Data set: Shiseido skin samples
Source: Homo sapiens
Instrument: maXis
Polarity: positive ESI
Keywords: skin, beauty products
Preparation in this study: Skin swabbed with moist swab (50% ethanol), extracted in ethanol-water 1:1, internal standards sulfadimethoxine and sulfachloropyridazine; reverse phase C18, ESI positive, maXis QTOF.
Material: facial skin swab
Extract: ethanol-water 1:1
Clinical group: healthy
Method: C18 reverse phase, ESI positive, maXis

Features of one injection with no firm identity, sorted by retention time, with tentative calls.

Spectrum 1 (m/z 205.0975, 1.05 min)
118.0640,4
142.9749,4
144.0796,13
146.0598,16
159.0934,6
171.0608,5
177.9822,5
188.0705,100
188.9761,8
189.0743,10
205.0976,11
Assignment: Neutral losses: NH3 to 188.0705. Peaks explained: 188.0705 C11H10NO2+, 146.0598 C9H8NO+. Likely Tryptophan, NC(Cc1c[nH]c2ccccc12)C(=O)O (C11H12N2O2, [M+H]+). Class: Indoles and derivatives. Estimated probability 0.81.
Candidates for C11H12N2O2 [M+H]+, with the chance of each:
  Tryptophan, NC(Cc1c[nH]c2ccccc12)C(=O)O 81%
  not listed 19%

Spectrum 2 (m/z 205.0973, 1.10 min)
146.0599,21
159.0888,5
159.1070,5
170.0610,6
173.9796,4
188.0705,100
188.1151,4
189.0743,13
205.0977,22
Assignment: Neutral losses: NH3 to 188.0705. Likely Tryptophan, NC(Cc1c[nH]c2ccccc12)C(=O)O (C11H12N2O2, [M+H]+). Class: Indoles and derivatives. This scan alone may not settle the call. Estimated probability 0.72.
Candidates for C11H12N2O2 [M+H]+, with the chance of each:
  Tryptophan, NC(Cc1c[nH]c2ccccc12)C(=O)O 72%
  not listed 28%

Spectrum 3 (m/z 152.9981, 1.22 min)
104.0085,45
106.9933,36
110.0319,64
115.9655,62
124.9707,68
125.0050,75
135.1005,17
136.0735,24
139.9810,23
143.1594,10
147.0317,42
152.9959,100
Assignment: Neutral losses: CH2O2 to 106.9933.

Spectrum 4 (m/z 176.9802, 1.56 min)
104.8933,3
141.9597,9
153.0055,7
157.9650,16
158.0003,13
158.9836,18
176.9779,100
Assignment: Reads as inorganic or metal-containing ion. This scan alone may not settle the call. Estimated probability 0.78.

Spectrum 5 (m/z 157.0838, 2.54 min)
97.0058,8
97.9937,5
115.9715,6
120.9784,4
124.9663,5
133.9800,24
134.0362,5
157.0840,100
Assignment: Ion formula probably C6H14NaO3+. This scan alone may not settle the call.

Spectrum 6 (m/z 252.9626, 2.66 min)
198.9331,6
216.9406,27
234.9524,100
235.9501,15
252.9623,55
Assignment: Reads as inorganic or metal-containing ion. Estimated probability 0.80.

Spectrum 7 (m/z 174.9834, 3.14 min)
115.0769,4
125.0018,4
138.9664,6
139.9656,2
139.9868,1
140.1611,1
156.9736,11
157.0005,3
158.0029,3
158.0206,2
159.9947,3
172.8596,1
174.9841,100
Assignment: Reads as inorganic or metal-containing ion. This scan alone may not settle the call. Estimated probability 0.78.

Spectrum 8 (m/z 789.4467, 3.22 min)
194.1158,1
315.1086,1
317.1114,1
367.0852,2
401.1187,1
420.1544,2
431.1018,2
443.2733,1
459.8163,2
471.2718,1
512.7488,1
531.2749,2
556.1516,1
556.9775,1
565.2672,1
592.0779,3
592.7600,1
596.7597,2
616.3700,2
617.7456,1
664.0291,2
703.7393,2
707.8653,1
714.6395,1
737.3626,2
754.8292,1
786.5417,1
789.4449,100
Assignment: Ion formula probably C34H70NaO18+. Another ion of the same compound would help confirm this.

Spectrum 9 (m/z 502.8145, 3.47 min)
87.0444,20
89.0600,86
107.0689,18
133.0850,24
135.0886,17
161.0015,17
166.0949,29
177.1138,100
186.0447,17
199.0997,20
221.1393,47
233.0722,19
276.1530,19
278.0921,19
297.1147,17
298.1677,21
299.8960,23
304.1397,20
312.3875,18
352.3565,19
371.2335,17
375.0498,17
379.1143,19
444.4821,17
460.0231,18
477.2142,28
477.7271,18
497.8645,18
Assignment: Fragments with one fitting formula: 107.0689 C4H11O3+, 89.0600 C4H9O2+, 87.0444 C4H7O2+. Commonly read as 89.0600 (polyethylene glycol unit), though other structures fit.

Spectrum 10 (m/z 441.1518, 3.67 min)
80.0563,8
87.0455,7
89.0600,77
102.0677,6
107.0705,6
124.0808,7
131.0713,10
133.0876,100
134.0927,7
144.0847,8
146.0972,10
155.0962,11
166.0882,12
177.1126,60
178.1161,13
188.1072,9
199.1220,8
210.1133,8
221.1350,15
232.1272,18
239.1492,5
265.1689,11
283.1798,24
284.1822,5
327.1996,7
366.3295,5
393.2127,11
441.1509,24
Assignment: [M+Na]+ of C22H26O8; a weak lead is syringaresinol, COc1cc(C2OCC3C(c4cc(OC)c(O)c(OC)c4)OCC23)cc(OC)c1O or something close to it. Another ion of the same compound would help confirm this. Estimated probability 0.58.

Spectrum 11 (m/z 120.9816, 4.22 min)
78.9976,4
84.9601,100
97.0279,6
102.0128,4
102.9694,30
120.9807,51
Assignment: Likely calcium adduct ion: CaCH5O4+. This scan alone may not settle the call. Estimated probability 0.81.

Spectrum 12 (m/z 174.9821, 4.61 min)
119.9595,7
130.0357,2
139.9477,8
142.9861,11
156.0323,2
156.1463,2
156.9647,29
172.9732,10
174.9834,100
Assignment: Reads as inorganic or metal-containing ion. This scan alone may not settle the call. Estimated probability 0.78.

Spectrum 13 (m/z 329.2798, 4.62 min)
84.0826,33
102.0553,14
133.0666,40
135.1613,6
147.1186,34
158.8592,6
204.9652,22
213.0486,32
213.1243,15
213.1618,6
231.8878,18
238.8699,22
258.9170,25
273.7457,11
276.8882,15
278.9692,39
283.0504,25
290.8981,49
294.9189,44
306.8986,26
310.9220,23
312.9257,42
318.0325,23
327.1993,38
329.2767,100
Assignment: Ion formula probably C18H37N2O3+. This scan alone may not settle the call. Some main peaks are unassigned, so the spectrum may be mixed.

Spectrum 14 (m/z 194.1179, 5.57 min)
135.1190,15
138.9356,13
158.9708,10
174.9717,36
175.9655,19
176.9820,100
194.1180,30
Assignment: Reads as inorganic or metal-containing ion. Estimated probability 0.80.

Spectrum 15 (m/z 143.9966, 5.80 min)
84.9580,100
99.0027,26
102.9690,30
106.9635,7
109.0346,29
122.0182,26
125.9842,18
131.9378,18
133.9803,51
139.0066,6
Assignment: Reads as inorganic or metal-containing ion. Estimated probability 0.80.

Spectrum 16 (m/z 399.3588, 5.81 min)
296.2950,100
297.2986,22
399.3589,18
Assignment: [M+H]+ of C23H46N2O3; probably pendecamaine, CCCCCCCCCCCCCCCC(=O)NCCC[N+](C)(C)CC(=O)[O-] or a near isomer. Class: Carboxylic acids and derivatives. Estimated probability 0.80.
Candidates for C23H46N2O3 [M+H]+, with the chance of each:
  pendecamaine, CCCCCCCCCCCCCCCC(=O)NCCC[N+](C)(C)CC(=O)[O-] 80%
  not listed 20%

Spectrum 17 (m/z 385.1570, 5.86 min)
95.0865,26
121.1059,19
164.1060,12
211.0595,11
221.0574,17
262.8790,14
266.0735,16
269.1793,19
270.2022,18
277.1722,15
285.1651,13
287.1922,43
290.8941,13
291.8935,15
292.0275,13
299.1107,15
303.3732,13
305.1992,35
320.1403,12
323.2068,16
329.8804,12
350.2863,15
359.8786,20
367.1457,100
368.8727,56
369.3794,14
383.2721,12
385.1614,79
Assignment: Neutral losses: H2O to 367.1457, SO3 to 305.1992. Fragments with one fitting formula: 95.0865 C7H11+.

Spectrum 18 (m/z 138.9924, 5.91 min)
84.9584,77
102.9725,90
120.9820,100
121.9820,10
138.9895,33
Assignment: Likely calcium adduct ion: CaCH7O5+. Estimated probability 0.79.

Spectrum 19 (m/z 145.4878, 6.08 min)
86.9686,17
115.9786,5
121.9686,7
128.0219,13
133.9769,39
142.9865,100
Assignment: Reads as inorganic or metal-containing ion. Estimated probability 0.80.
